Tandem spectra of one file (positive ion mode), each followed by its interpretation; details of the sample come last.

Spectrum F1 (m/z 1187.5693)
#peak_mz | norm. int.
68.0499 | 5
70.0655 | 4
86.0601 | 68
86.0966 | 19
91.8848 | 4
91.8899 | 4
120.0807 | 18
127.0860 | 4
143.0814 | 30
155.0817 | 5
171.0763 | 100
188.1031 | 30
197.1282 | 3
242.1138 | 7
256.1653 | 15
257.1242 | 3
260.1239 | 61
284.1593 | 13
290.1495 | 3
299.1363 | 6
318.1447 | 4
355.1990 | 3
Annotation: By mass alone: 171.0763 C7H11N2O3+, 155.0817 C7H11N2O2+, 143.0814 C6H11N2O2+, 120.0807 C8H10N+, 86.0966 C5H12N+, 86.0601 C4H8NO+. RT = 4.7 min

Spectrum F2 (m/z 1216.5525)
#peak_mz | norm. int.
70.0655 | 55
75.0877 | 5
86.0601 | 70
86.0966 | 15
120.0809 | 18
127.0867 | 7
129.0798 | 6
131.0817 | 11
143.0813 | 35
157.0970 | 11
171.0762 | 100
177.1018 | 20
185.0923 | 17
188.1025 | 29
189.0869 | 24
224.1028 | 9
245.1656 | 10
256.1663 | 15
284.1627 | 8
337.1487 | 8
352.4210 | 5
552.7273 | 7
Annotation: By mass alone: 171.0762 C7H11N2O3+, 157.0970 C7H13N2O2+, 143.0813 C6H11N2O2+, 131.0817 C5H11N2O2+, 127.0867 C6H11N2O+, 120.0809 C8H10N+, 86.0966 C5H12N+, 86.0601 C4H8NO+, 70.0655 C4H8N+. RT = 4.8 min

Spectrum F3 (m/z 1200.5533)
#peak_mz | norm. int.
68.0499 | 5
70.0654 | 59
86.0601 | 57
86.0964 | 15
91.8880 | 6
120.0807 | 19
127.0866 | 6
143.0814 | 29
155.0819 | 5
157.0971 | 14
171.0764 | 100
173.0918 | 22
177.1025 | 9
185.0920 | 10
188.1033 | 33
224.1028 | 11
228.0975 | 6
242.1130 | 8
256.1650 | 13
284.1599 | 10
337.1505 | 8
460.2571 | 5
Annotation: By mass alone: 173.0918 C7H13N2O3+, 171.0764 C7H11N2O3+, 157.0971 C7H13N2O2+, 143.0814 C6H11N2O2+, 127.0866 C6H11N2O+, 120.0807 C8H10N+, 86.0964 C5H12N+, 86.0601 C4H8NO+, 70.0654 C4H8N+, 68.0499 C4H6N+. RT = 5.0 min

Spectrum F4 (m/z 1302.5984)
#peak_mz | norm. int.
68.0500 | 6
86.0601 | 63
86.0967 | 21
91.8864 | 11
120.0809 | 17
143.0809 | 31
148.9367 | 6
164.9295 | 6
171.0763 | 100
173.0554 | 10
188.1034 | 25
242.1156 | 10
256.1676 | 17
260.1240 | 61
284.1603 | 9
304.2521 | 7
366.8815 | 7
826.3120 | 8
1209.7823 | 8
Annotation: By mass alone: 173.0554 C6H9N2O4+, 171.0763 C7H11N2O3+, 120.0809 C8H10N+, 86.0967 C5H12N+, 86.0601 C4H8NO+, 68.0500 C4H6N+. RT = 5.1 min

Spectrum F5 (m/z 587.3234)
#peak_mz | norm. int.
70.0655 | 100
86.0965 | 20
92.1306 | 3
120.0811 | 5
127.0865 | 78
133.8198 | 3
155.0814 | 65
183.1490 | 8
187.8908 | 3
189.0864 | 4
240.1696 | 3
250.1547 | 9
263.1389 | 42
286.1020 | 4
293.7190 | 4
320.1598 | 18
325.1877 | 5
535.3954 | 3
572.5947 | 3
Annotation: By mass alone: 155.0814 C7H11N2O2+, 127.0865 C6H11N2O+, 120.0811 C8H10N+, 86.0965 C5H12N+, 70.0655 C4H8N+. RT = 5.2 min

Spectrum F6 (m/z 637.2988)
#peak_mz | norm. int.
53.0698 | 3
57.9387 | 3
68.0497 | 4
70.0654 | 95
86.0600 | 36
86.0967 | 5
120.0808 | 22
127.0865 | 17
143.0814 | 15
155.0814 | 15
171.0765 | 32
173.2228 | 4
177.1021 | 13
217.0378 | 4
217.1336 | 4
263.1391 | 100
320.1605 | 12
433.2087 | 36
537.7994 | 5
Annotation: Ion C32H41N6O8+, likely [M+H]+ of C32H40N6O8; structure open. (p = 0.88). RT = 5.3 min.
Possible structures for C32H40N6O8 [M+H]+ (probability): 0.16 NCC(=O)NC(Cc1ccccc1)C(=O)N1CC(O)CC1C(=O)NCC(=O)N1CCCC1C(=O)NC(Cc1ccccc1)C(=O)O (in silico); 0.84 something else
Peak formulas, by exact mass: 433.2087 C21H29N4O6+; 320.1605 C16H22N3O4+; 263.1391 C14H19N2O3+; 217.1336 C13H17N2O+; 177.1021 C10H13N2O+; 171.0765 C7H11N2O3+; 155.0814 C7H11N2O2+; 143.0814 C6H11N2O2+; 127.0865 C6H11N2O+; 120.0808 C8H10N+; 86.0967 C5H12N+; 86.0600 C4H8NO+; 70.0654 C4H8N+

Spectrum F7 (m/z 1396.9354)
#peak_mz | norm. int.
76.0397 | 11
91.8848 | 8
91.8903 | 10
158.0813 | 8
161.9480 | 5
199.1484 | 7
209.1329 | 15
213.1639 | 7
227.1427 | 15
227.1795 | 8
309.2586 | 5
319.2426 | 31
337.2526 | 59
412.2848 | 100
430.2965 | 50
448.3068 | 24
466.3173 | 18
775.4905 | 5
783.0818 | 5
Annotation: By mass alone: 158.0813 C7H12NO3+, 76.0397 C2H6NO2+. RT = 8.5 min

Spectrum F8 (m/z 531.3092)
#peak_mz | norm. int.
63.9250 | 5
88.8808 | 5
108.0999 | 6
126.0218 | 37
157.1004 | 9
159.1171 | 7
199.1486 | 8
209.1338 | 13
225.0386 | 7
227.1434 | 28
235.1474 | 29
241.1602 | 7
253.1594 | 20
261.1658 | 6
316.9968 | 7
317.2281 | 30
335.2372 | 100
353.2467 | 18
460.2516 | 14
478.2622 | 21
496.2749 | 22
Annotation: Best ion formula, uncertain: C26H47N2O7S+. Another ion of the same compound would help confirm this. (p = 0.89). RT = 8.5 min.
Peak formulas, by exact mass: 478.2622 C26H40NO5S+ (loss of 2 H2O + NH3); 460.2516 C26H38NO4S+ (loss of H9NO3); 253.1594 C18H21O+; 227.1434 C16H19O+; 225.0386 C10H9O6+; 199.1486 C15H19+; 159.1171 C12H15+; 157.1004 C12H13+; 126.0218 C2H8NO3S+

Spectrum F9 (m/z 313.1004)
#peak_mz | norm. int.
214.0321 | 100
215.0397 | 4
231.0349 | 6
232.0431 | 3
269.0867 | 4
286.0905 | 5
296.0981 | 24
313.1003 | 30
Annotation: Best ion formula, uncertain: C17H17N2O2S+. (p = 0.67). RT = 8.6 min.
Peak formulas, by exact mass: 313.1003 C17H17N2O2S+ (precursor); 296.0981 C17H16N2OS+•; 286.0905 C16H16NO2S+ (loss of HCN); 214.0321 C12H8NOS+ (loss of C5H9NO)

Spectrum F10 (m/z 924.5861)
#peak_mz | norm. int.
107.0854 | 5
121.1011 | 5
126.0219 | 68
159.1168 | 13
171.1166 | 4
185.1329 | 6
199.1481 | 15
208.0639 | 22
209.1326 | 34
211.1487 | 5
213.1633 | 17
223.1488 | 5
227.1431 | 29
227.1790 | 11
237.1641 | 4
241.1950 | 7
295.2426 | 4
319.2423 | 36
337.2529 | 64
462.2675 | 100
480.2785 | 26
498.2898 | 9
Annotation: By mass alone: 159.1168 C12H15+, 107.0854 C8H11+. RT = 9.4 min

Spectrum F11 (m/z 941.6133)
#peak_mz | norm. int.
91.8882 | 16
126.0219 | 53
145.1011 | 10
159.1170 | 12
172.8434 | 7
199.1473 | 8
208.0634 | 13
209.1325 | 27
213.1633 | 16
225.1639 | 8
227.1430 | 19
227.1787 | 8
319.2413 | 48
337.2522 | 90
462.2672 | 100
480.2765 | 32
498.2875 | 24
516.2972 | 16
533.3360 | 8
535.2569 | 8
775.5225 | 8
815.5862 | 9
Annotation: By mass alone: 159.1170 C12H15+, 145.1011 C11H13+. RT = 9.4 min

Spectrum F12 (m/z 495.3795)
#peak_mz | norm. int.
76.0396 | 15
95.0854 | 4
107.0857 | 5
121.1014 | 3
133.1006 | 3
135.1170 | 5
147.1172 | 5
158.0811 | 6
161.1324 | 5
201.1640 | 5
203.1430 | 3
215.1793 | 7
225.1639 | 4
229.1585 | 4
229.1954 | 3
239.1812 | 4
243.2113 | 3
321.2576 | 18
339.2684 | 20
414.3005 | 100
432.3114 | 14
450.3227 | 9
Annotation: Ion C28H51N2O5+, likely [M+NH4]+ of C28H47NO5; structure open. (p = 0.72). RT = 9.8 min.
Possible structures for C28H47NO5 [M+NH4]+ (probability): 0.06 CCOC(=O)CNC(=O)CCC(C)C1CCC2C3CCC4CC(O)CCC4(C)C3CC(O)C12C; 0.06 CCOC(=O)CNC(=O)CCC(C)C1CCC2C3C(O)CC4CC(O)CCC4(C)C3CCC12C; 0.03 CCOC1CCC2(C)C(C1)CC(O)C1C2CCC2(C)C(C(C)CCC(=O)NCC(=O)O)CCC12 (in silico); 0.85 something else
Peak formulas, by exact mass: 450.3227 C26H44NO5+ (loss of C2H7N); 432.3114 C26H42NO4+ (loss of C2H9NO); 414.3005 C26H40NO3+ (loss of C2H11NO2); 229.1585 C16H21O+; 225.1639 C17H21+; 215.1793 C16H23+; 201.1640 C15H21+; 161.1324 C12H17+; 158.0811 C7H12NO3+; 147.1172 C11H15+; 135.1170 C10H15+; 107.0857 C8H11+; 76.0396 C2H6NO2+

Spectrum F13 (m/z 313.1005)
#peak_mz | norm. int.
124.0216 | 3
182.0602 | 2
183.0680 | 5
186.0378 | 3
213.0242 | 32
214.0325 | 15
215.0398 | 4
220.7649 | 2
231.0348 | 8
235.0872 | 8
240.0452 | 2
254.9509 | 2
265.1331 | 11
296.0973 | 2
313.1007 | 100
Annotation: Tentative formulas, best first: C17H17N2O2S+, score 0.89. Top candidate: [M+H]+ of C17H16N2O2S. If C17H17N2O2S+: assigned ions: 265.1331 C17H17N2O+, 235.0872 C15H11N2O+, 214.0325 C12H8NOS+, 186.0378 C11H8NS+, 182.0602 C12H8NO+, 124.0216 C6H6NS+. RT = 10.0 min

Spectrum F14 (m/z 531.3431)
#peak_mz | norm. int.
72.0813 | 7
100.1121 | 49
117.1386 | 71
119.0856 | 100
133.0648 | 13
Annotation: Tentative formulas, best first: C30H47N2O6+, score 0.78. If C30H47N2O6+: fragment formulas: 133.0648 C9H9O+, 119.0856 C9H11+, 117.1386 C6H17N2+, 100.1121 C6H14N+, 72.0813 C4H10N+. RT = 10.3 min

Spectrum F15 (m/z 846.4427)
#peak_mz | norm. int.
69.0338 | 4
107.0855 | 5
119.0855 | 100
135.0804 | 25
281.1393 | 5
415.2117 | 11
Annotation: By mass alone: 135.0804 C9H11O+, 119.0855 C9H11+, 107.0855 C8H11+. RT = 10.3 min

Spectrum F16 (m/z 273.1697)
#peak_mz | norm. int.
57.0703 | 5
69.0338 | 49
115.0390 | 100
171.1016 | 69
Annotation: Tentatively dibutyl oxolane-2,5-dicarboxylate, CCCCOC(=O)C1CCC(C(=O)OCCCC)O1 (C14H24O5, [M+H]+). (p = 0.55). RT = 10.6 min.
Possible structures for C14H24O5 [M+H]+ (probability): 0.55 dibutyl oxolane-2,5-dicarboxylate, CCCCOC(=O)C1CCC(C(=O)OCCCC)O1; 0.06 bis(2-methylpropyl) oxolane-2,5-dicarboxylate, CC(C)COC(=O)C1CCC(C(=O)OCC(C)C)O1; 0.39 something else
Peak formulas, by exact mass: 171.1016 C9H15O3+ (loss of C5H10O2); 115.0390 C5H7O3+ (loss of C9H18O2); 69.0338 C4H5O+; 57.0703 C4H9+

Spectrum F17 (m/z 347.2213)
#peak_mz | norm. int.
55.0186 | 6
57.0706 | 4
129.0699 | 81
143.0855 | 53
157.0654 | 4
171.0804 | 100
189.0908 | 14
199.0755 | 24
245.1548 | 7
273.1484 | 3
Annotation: Ion C21H31O4+, likely [M+H]+ of C21H30O4; structure open. (p = 0.86). RT = 11.2 min.
Peak formulas, by exact mass: 189.0908 C12H13O2+ (loss of C9H18O2); 171.0804 C12H11O+ (loss of C9H20O3); 157.0654 C11H9O+ (loss of C10H22O3); 143.0855 C11H11+; 129.0699 C10H9+; 55.0186 C3H3O+

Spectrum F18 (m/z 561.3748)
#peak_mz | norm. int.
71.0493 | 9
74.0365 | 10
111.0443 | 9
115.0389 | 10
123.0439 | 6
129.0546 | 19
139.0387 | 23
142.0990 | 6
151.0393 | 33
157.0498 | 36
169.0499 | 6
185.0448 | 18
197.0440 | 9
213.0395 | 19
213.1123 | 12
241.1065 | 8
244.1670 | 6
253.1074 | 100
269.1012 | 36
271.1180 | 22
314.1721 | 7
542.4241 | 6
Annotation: By mass alone: 169.0499 C8H9O4+, 157.0498 C7H9O4+, 139.0387 C7H7O3+, 129.0546 C6H9O3+, 123.0439 C7H7O2+, 115.0389 C5H7O3+, 111.0443 C6H7O2+, 71.0493 C4H7O+. RT = 11.5 min

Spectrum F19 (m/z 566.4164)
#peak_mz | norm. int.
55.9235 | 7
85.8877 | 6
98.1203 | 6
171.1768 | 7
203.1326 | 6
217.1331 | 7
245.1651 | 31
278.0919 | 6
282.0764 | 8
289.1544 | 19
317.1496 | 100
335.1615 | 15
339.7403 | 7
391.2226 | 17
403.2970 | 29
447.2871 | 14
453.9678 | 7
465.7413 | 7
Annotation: Best ion formula, uncertain: C31H56N3O6+. Some main peaks are unassigned, so the spectrum may be mixed. RT = 11.6 min

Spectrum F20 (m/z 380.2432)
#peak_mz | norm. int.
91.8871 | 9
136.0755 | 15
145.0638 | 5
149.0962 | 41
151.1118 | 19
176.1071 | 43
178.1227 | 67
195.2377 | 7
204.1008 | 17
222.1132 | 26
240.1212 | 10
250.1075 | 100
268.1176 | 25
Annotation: Ion C21H34NO5+, likely [M+H]+ of C21H33NO5; structure open. (p = 0.86). RT = 11.7 min.
Peak formulas, by exact mass: 268.1176 C13H18NO5+ (loss of C8H16); 250.1075 C13H16NO4+ (loss of C8H18O); 222.1132 C12H16NO3+ (loss of C9H18O2); 178.1227 C11H16NO+; 176.1071 C11H14NO+; 151.1118 C10H15O+; 149.0962 C10H13O+; 136.0755 C8H10NO+

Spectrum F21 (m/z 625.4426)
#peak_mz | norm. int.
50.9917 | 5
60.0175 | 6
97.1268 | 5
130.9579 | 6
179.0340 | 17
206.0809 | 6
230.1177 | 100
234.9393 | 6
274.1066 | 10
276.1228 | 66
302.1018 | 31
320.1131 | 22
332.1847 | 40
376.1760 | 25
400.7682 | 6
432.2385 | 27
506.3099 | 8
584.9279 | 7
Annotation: Tentative formulas, best first: C34H61N2O8+, score 0.49. RT = 12.0 min

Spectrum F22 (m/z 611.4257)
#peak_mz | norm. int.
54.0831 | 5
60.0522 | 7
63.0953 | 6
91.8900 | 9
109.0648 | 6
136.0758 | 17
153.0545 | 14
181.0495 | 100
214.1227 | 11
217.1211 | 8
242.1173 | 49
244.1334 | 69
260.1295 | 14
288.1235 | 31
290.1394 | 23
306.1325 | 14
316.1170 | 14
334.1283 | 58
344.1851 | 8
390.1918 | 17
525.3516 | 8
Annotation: By mass alone: 153.0545 C8H9O3+, 136.0758 C8H10NO+, 109.0648 C7H9O+. RT = 12.1 min

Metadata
Acquired on: Q Exactive
Run type: medium control
Material: spent coffee grounds
Extract: methanol-water 4:1
Method: C18 positive mode Q Exactive
Time: 8 days
Project: Paenibacillus in spent coffee grounds
MassIVE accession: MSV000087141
